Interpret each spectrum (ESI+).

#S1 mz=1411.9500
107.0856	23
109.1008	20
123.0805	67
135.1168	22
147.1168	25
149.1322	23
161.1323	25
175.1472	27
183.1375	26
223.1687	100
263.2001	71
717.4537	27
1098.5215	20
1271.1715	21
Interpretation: By mass alone: 147.1168 C11H15+, 135.1168 C10H15+, 107.0856 C8H11+. No confident formula. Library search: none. Elutes at 946 s.

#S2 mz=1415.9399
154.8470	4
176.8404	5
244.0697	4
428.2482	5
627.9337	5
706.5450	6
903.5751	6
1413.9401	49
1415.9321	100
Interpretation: Best ion formula, uncertain: C78H134NaO20+. What was isolated is the M+2 isotope of that ion. (p = 0.73). Elutes at 1267 s.

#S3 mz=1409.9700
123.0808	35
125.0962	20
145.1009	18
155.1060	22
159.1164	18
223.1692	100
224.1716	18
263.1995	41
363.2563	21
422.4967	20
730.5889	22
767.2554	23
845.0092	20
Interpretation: Best ion formula, uncertain: C77H137N2O20+. Another ion of the same compound would help confirm this. (p = 0.69). Elutes at 938 s.
Peak formulas, by exact mass: 125.0962 = C8H13O+ | 145.1009 = C11H13+ | 363.2563 = C25H33NO+•

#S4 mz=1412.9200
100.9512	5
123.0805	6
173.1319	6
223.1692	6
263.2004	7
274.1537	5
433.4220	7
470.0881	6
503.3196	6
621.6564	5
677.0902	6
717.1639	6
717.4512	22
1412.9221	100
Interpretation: Best ion formula, uncertain: C78H132NaO20+. What was isolated is the M+1 isotope of that ion. Elutes at 942 s.

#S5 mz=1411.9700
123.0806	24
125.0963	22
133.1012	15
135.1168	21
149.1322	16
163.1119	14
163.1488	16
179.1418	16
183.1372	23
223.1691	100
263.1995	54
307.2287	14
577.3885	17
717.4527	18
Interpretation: By mass alone: 163.1488 C12H19+, 135.1168 C10H15+, 133.1012 C10H13+. No confident formula. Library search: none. Elutes at 954 s.

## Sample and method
Source: Theonella swinhoei
MS platform: Q Exactive
Preparation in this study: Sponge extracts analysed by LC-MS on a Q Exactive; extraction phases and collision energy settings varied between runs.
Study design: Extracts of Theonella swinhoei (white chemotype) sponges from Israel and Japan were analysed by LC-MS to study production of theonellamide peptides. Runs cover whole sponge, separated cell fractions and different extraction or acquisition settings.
Study: Theonella swinhoei (white chemotype)
